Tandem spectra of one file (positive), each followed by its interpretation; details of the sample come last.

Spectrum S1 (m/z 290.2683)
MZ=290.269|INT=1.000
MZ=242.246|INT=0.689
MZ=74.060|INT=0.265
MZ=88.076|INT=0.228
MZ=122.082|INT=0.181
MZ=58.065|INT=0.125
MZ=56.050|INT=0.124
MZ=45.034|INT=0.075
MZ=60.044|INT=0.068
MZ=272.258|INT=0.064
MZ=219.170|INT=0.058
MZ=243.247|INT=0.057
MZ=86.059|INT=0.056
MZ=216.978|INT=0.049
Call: [M+H]+ of C16H35NO3; a weak lead is N,N-bis(2-hydroxyethyl)dodecan-1-amine oxide, CCCCCCCCCCCC[N+]([O-])(CCO)CCO or something close to it. Likely class: Organonitrogen compounds. (p = 0.51). RT 6602 s.
Assigned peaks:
m/z 290.269 precursor
m/z 272.258 C16H34NO2+ (loss of H2O)
m/z 242.246 C15H32NO+ (loss of CH4O2)
m/z 88.076 C4H10NO+
m/z 86.059 C4H8NO+
m/z 74.060 C3H8NO+
m/z 60.044 C2H6NO+
m/z 58.065 C3H8N+
m/z 56.050 C3H6N+
m/z 45.034 C2H5O+
Candidates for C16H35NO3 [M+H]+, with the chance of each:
N,N-bis(2-hydroxyethyl)dodecan-1-amine oxide, CCCCCCCCCCCC[N+]([O-])(CCO)CCO 30%
none of these 70%

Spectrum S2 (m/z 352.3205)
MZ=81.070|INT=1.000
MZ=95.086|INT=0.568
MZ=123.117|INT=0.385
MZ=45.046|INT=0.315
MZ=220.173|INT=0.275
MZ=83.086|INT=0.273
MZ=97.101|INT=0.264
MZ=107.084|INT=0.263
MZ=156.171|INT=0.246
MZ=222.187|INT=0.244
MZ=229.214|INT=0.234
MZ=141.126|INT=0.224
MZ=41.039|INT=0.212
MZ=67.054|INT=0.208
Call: Tentative composition C22H42NO2+. (p = 0.86). RT 6606 s.
Assigned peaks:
m/z 141.126 C9H17O+
m/z 123.117 C9H15+
m/z 97.101 C7H13+
m/z 95.086 C7H11+
m/z 83.086 C6H11+
m/z 81.070 C6H9+
m/z 67.054 C5H7+
m/z 41.039 C3H5+

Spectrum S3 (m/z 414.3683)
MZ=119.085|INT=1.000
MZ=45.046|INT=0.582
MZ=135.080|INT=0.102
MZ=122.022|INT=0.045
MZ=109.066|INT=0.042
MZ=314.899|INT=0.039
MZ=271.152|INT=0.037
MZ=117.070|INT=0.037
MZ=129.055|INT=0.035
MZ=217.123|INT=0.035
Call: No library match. Tentative formulas, best first: C23H48N3O3+, score 0.32. Low-mass fragments fit 119.085 C9H11+. RT 6607 s.

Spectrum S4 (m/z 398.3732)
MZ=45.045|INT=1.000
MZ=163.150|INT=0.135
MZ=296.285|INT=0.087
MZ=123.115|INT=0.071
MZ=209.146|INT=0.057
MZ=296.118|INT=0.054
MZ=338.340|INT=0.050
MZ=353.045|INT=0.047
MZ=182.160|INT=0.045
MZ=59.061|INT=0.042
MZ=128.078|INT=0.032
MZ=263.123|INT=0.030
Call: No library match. Tentative formulas, best first: C23H48N3O2+, score 0.17. RT 6608 s.

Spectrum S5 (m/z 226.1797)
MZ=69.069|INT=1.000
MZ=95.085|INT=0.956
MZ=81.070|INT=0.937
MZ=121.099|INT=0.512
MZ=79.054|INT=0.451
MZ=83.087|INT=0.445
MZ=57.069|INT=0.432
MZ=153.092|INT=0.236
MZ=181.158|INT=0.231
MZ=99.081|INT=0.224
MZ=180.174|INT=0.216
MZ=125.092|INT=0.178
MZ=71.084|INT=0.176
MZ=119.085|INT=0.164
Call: Ion C13H24NO2+, likely [M+H]+ of C13H23NO2; structure open. (p = 0.87). RT 6621 s.
Assigned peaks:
m/z 181.158 C12H21O+ (loss of CH3NO)
m/z 180.174 C12H22N+ (loss of CH2O2)
m/z 153.092 C9H13O2+ (loss of C4H11N)
m/z 119.085 C9H11+
m/z 99.081 C6H11O+
m/z 95.085 C7H11+
m/z 83.087 C6H11+
m/z 81.070 C6H9+
m/z 79.054 C6H7+
m/z 69.069 C5H9+
m/z 57.069 C4H9+

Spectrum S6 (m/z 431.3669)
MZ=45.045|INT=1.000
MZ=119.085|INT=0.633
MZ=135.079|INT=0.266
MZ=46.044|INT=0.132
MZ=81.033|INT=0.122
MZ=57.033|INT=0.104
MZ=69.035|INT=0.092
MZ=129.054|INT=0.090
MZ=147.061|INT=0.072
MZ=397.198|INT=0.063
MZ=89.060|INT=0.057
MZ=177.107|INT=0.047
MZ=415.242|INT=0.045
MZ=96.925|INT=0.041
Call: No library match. No formula scored well. Low-mass fragments fit 89.060 C4H9O2+, 69.035 C4H5O+, 57.033 C3H5O+. RT 6627 s.

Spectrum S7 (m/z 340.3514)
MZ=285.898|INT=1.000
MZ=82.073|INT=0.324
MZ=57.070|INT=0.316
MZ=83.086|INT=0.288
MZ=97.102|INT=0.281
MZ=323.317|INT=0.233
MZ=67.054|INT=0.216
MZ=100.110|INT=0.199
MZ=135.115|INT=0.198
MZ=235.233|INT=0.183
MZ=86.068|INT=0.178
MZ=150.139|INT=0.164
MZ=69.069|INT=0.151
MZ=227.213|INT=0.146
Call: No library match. No formula scored well. Low-mass fragments fit 97.102 C7H13+, 83.086 C6H11+, 69.069 C5H9+, 67.054 C5H7+, 57.070 C4H9+. RT 6629 s.

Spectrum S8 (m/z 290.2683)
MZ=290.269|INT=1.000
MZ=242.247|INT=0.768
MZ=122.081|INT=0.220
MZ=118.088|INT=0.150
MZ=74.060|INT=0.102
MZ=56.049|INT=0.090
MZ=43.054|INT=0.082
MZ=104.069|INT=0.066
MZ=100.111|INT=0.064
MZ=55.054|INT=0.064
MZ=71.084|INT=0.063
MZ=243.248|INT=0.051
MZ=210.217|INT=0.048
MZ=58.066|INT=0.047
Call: [M+H]+ of C16H35NO3; a weak lead is N,N-bis(2-hydroxyethyl)dodecan-1-amine oxide, CCCCCCCCCCCC[N+]([O-])(CCO)CCO or something close to it. Likely class: Organonitrogen compounds. (p = 0.51). RT 6635 s.
Assigned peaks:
m/z 290.269 precursor
m/z 242.247 C15H32NO+ (loss of CH4O2)
m/z 122.081 C4H12NO3+
m/z 104.069 C4H10NO2+
m/z 100.111 C6H14N+
m/z 74.060 C3H8NO+
m/z 58.066 C3H8N+
m/z 56.049 C3H6N+
m/z 55.054 C4H7+
m/z 43.054 C3H7+
Candidates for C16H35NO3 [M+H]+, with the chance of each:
N,N-bis(2-hydroxyethyl)dodecan-1-amine oxide, CCCCCCCCCCCC[N+]([O-])(CCO)CCO 30%
none of these 70%

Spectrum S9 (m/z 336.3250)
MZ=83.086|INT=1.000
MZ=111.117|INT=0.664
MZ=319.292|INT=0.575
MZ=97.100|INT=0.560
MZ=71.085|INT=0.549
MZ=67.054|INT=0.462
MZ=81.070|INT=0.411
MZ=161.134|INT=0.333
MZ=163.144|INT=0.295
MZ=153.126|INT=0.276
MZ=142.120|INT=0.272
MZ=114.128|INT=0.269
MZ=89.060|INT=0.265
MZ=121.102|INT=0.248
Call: Tentatively the lipid FA 22:2 amide (C22H41NO, [M+H]+). (p = 0.58). RT 6639 s.
Assigned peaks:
m/z 153.126 C10H17O+
m/z 121.102 C9H13+
m/z 114.128 C7H16N+
m/z 111.117 C8H15+
m/z 83.086 C6H11+
m/z 81.070 C6H9+
m/z 71.085 C5H11+
m/z 67.054 C5H7+

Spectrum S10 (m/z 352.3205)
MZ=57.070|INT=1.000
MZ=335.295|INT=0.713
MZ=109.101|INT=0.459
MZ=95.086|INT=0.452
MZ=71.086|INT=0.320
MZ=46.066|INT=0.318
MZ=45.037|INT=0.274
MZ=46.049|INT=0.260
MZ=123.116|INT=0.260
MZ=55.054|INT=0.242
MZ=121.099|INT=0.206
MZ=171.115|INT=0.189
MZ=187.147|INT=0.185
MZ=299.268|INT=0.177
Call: Ion C22H42NO2+, likely [M+H]+ of C22H41NO2; structure open. (p = 0.84). RT 6650 s.
Assigned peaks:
m/z 335.295 C22H39O2+ (loss of NH3)
m/z 187.147 C14H19+
m/z 123.116 C9H15+
m/z 109.101 C8H13+
m/z 95.086 C7H11+
m/z 71.086 C5H11+
m/z 57.070 C4H9+
m/z 55.054 C4H7+
m/z 46.066 C2H8N+

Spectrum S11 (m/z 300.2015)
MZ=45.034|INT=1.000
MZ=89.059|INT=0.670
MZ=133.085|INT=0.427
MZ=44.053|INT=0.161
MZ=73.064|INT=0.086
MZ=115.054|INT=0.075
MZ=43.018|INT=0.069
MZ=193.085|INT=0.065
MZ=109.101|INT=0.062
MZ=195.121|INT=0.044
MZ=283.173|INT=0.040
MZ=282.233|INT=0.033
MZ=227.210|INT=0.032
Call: Likely Hexaethylene glycol, OCCOCCOCCOCCOCCOCCO (C12H26O7, [M+NH4]+). (p = 0.88). RT 6654 s.
Assigned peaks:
m/z 283.173 C12H27O7+ (loss of NH3)
m/z 195.121 C8H19O5+ (piece *OCCOCCOCCOCCO)
m/z 133.085 C6H13O3+ (piece *CCOCCOCCO)
m/z 115.054 C9H7+
m/z 109.101 C8H13+
m/z 89.059 C4H9O2+ (piece *CCOCCO)
m/z 73.064 C4H9O+
m/z 45.034 C2H5O+
m/z 43.018 C2H3O+
Candidates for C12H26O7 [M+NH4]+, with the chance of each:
Hexaethylene glycol, OCCOCCOCCOCCOCCOCCO 88%
none of these 12%

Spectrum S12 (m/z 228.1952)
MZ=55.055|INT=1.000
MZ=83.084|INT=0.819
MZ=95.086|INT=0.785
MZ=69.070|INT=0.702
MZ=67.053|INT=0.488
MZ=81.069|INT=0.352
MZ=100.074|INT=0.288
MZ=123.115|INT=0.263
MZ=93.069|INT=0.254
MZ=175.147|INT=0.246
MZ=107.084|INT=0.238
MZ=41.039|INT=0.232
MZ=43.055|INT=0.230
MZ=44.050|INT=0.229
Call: Ion C13H26NO2+, likely [M+H]+ of C13H25NO2; structure open. (p = 0.71). RT 6658 s.
Assigned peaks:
m/z 175.147 C13H19+ (loss of 2 H2O + NH3)
m/z 95.086 C7H11+
m/z 93.069 C7H9+
m/z 83.084 C6H11+
m/z 81.069 C6H9+
m/z 69.070 C5H9+
m/z 67.053 C5H7+
m/z 55.055 C4H7+
m/z 44.050 C2H6N+
m/z 41.039 C3H5+

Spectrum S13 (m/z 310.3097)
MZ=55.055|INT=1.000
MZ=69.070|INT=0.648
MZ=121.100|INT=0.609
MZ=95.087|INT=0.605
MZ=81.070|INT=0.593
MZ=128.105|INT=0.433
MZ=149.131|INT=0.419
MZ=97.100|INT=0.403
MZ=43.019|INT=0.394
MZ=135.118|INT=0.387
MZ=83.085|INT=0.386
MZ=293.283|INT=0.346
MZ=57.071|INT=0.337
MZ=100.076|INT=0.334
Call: Tentatively the lipid FA 20:1 amide (C20H39NO, [M+H]+). (p = 0.60). RT 6663 s.
Assigned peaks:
m/z 293.283 C20H37O+ (loss of NH3)
m/z 121.100 C9H13+
m/z 100.076 C5H10NO+
m/z 97.100 C7H13+
m/z 83.085 C6H11+
m/z 81.070 C6H9+
m/z 69.070 C5H9+
m/z 57.071 C4H9+
m/z 55.055 C4H7+
m/z 43.019 C2H3O+

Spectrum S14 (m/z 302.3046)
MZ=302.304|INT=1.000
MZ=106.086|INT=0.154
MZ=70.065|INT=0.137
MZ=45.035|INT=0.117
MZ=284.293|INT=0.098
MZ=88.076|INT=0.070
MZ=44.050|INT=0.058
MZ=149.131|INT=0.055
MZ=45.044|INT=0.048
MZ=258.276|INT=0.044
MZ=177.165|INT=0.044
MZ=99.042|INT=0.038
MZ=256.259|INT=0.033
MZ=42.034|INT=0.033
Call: Ion C18H40NO2+, likely [M+H]+ of C18H39NO2; structure open. (p = 0.86). RT 6664 s.
Assigned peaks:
m/z 302.304 precursor
m/z 284.293 C18H38NO+ (loss of H2O)
m/z 106.086 C4H12NO2+
m/z 88.076 C4H10NO+
m/z 70.065 C4H8N+
m/z 45.035 C2H5O+
m/z 44.050 C2H6N+
m/z 42.034 C2H4N+
Candidates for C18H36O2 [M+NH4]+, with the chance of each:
stearic acid, CCCCCCCCCCCCCCCCCC(=O)O 19%
none of these 81%

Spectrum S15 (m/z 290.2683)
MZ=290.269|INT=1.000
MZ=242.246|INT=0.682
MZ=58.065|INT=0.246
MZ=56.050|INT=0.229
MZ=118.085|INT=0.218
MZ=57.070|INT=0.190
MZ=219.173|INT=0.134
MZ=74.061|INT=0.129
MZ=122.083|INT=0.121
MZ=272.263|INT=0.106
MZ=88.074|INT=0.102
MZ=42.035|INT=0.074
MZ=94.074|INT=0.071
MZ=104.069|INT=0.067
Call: Tentative composition C16H36NO3+. This scan alone may not settle the call. RT 6668 s.

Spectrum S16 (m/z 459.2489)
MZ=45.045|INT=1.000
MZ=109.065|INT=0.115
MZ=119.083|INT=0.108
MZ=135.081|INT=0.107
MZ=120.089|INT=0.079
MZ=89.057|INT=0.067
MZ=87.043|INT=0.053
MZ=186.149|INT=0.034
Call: Tentative composition C26H31N6O2+. The call may need more than this one scan. (p = 0.62). RT 6670 s.
Assigned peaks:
m/z 135.081 C9H11O+
m/z 109.065 C7H9O+

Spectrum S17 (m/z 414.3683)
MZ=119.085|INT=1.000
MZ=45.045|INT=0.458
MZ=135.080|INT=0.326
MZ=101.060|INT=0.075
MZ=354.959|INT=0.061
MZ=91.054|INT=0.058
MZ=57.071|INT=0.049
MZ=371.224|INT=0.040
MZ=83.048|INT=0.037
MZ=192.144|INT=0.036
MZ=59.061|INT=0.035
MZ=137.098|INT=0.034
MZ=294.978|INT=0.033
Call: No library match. Tentative formulas, best first: C23H48N3O3+, score 0.44. Low-mass fragments fit 119.085 C9H11+, 91.054 C7H7+. RT 6671 s.

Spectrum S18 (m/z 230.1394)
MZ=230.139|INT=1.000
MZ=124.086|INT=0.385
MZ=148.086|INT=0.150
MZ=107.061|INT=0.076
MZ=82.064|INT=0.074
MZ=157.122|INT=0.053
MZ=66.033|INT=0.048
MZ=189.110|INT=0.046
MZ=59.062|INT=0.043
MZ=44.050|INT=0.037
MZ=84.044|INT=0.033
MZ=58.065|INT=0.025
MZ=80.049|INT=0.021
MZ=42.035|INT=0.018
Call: Composition C12H16N5+; not identified further. RT 6675 s.

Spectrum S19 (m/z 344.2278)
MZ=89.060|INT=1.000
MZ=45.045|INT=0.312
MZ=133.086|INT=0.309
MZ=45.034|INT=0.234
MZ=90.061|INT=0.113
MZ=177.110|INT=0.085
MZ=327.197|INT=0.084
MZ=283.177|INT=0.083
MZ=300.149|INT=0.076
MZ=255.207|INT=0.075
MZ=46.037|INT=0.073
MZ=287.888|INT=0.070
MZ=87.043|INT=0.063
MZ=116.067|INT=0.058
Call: Likely heptaethylene glycol, OCCOCCOCCOCCOCCOCCOCCO (C14H30O8, [M+NH4]+). Likely class: Organooxygen compounds. This scan alone may not settle the call. (p = 0.84). RT 6677 s.
Assigned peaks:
m/z 133.086 C6H13O3+ (piece *CCOCCOCCO)
m/z 89.060 C4H9O2+ (piece *CCOCCO)
m/z 87.043 C4H7O2+
m/z 45.034 C2H5O+
Candidates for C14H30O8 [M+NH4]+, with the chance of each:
heptaethylene glycol, OCCOCCOCCOCCOCCOCCOCCO 84%
none of these 16%

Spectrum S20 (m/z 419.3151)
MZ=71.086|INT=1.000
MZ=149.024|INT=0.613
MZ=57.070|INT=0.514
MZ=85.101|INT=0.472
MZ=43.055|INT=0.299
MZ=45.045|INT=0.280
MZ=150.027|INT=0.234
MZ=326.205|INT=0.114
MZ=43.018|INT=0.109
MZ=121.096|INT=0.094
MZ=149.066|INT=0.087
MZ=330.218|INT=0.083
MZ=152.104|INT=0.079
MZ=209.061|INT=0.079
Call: [M+H]+ of C26H42O4; a weak lead is Diisononyl phthalate, CC(C)CCCCCCOC(=O)c1ccccc1C(=O)OCCCCCCC(C)C or something close to it. Likely class: Benzene and substituted derivatives. (p = 0.67). RT 6685 s.
Assigned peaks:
m/z 149.024 C8H5O3+
m/z 85.101 C6H13+
m/z 71.086 C5H11+
m/z 57.070 C4H9+
m/z 43.055 C3H7+
m/z 43.018 C2H3O+
Candidates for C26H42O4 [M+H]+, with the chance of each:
Diisononyl phthalate, CC(C)CCCCCCOC(=O)c1ccccc1C(=O)OCCCCCCC(C)C 67%
Bis(3,5,5-trimethylhexyl) phthalate, CC(CCOC(=O)c1ccccc1C(=O)OCCC(C)CC(C)(C)C)CC(C)(C)C 8%
none of these 25%

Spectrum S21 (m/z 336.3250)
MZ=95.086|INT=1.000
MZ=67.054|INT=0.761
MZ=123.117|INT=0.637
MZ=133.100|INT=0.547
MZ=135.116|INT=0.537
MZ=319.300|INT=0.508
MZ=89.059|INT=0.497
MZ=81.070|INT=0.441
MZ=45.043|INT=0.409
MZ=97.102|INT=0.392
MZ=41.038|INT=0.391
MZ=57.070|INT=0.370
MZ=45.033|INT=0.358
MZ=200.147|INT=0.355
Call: Tentative composition C22H42NO+. This scan alone may not settle the call. (p = 0.85). RT 6685 s.
Assigned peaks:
m/z 319.300 C22H39O+ (loss of NH3)
m/z 135.116 C10H15+
m/z 123.117 C9H15+
m/z 97.102 C7H13+
m/z 95.086 C7H11+
m/z 81.070 C6H9+
m/z 67.054 C5H7+
m/z 57.070 C4H9+
m/z 45.033 C2H5O+
m/z 41.038 C3H5+

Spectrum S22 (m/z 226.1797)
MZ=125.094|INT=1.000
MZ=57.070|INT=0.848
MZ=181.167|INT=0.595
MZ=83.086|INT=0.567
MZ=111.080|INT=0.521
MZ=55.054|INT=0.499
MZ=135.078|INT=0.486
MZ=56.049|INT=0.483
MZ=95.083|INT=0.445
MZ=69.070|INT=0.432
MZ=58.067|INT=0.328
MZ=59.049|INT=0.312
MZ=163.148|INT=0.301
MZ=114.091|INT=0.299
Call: Composition C13H24NO2+; not identified further. (p = 0.98). RT 6688 s.
Assigned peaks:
m/z 163.148 C12H19+ (loss of CH5NO2)
m/z 114.091 C6H12NO+
m/z 111.080 C7H11O+
m/z 83.086 C6H11+
m/z 69.070 C5H9+
m/z 59.049 C3H7O+
m/z 57.070 C4H9+
m/z 56.049 C3H6N+
m/z 55.054 C4H7+

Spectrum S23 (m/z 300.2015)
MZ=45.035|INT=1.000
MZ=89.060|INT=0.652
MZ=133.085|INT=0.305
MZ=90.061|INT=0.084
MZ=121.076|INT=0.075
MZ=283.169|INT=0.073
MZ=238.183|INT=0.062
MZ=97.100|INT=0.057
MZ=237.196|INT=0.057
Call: Likely Hexaethylene glycol, OCCOCCOCCOCCOCCOCCO (C12H26O7, [M+NH4]+). (p = 0.89). RT 6697 s.
Assigned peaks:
m/z 133.085 C6H13O3+ (piece *CCOCCOCCO)
m/z 97.100 C7H13+
m/z 89.060 C4H9O2+ (piece *CCOCCO)
m/z 45.035 C2H5O+
Candidates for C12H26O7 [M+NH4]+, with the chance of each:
Hexaethylene glycol, OCCOCCOCCOCCOCCOCCO 89%
none of these 11%

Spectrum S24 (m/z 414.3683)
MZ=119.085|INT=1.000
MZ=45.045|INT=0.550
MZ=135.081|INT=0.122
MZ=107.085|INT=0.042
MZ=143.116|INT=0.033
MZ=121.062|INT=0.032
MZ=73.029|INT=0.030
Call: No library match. Tentative formulas, best first: C23H48N3O3+, score 0.39. Low-mass fragments fit 135.081 C9H11O+, 119.085 C9H11+. RT 6710 s.

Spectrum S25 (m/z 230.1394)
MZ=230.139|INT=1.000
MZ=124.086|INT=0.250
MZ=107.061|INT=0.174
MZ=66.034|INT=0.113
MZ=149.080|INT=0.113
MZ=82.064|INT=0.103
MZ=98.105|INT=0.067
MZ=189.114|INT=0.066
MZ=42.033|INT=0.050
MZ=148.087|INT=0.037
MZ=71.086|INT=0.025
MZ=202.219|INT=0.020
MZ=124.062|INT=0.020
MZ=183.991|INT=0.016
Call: Composition C12H16N5+; not identified further. Likely class: Diazines. (p = 0.94). RT 6711 s.
Assigned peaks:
m/z 230.139 precursor
m/z 189.114 C10H13N4+ (loss of C2H3N)
m/z 148.087 C8H10N3+ (loss of C4H6N2)
m/z 107.061 C6H7N2+
m/z 82.064 C5H8N+
m/z 71.086 C5H11+
m/z 66.034 C4H4N+
m/z 42.033 C2H4N+

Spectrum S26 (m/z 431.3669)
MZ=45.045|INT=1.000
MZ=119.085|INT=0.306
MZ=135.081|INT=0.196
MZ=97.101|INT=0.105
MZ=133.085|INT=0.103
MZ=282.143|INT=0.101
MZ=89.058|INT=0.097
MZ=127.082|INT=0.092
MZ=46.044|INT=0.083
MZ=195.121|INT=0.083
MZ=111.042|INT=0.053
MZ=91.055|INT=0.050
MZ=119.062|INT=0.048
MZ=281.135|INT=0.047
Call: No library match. No formula scored well. Low-mass fragments fit 135.081 C9H11O+, 119.085 C9H11+, 97.101 C7H13+, 91.055 C7H7+. RT 6714 s.

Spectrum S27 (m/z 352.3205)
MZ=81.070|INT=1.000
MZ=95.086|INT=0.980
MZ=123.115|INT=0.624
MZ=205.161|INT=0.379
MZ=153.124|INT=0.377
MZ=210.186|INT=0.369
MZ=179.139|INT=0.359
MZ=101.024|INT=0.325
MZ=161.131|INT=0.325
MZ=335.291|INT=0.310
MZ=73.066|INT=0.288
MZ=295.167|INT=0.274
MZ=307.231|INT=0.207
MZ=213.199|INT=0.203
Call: Composition C22H42NO2+; not identified further. Much of the strong signal is not assigned to this ion. RT 6720 s.

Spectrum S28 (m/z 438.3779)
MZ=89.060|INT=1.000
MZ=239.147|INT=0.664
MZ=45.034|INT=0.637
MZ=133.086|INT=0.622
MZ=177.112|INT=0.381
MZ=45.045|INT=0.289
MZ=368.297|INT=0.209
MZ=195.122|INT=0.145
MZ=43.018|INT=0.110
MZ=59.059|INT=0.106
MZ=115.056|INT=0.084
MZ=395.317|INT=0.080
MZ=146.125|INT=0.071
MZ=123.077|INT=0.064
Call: [M+NH4]+ of C23H48O6; a weak lead is 2-[2-[2-[2-(2-tridecoxyethoxy)ethoxy]ethoxy]ethoxy]ethanol, CCCCCCCCCCCCCOCCOCCOCCOCCOCCO or something close to it. Likely class: Organooxygen compounds. (p = 0.51). RT 6722 s.
Assigned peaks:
m/z 239.147 C10H23O6+
m/z 195.122 C8H19O5+
m/z 45.034 C2H5O+
m/z 43.018 C2H3O+
Candidates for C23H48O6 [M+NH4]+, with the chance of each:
2-[2-[2-[2-(2-tridecoxyethoxy)ethoxy]ethoxy]ethoxy]ethanol, CCCCCCCCCCCCCOCCOCCOCCOCCOCCO 19%
CCCCCCCCCCCC(C)OCCOCCOCCOCCOCCO (in silico) 5%
none of these 76%

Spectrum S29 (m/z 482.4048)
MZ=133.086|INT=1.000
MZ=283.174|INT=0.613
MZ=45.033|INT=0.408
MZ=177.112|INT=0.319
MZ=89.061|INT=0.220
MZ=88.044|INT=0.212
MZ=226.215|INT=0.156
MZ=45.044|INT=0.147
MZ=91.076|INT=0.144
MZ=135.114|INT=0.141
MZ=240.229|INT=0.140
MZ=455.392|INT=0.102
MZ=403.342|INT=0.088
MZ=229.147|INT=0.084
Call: Ion C25H56NO7+, likely [M+NH4]+ of C25H52O7; structure open. (p = 0.79). RT 6722 s.
Assigned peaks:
m/z 403.342 C23H47O5+ (loss of C2H9NO2)
m/z 283.174 C12H27O7+
m/z 226.215 C14H28NO+
m/z 91.076 C4H11O2+
m/z 45.033 C2H5O+
Candidates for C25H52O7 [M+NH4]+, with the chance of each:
CCCCCCCCCCCCCOCCOCCOCCOCCOCCOCCO 12%
CCCCCCCCCCCC(C)OCCOCCOCCOCCOCCOCCO (in silico) 7%
none of these 81%

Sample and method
Species: Homo sapiens
Mass spectrometer: 6545 Q-TOF LC/MS
Dose: 20 uL injection
Dataset: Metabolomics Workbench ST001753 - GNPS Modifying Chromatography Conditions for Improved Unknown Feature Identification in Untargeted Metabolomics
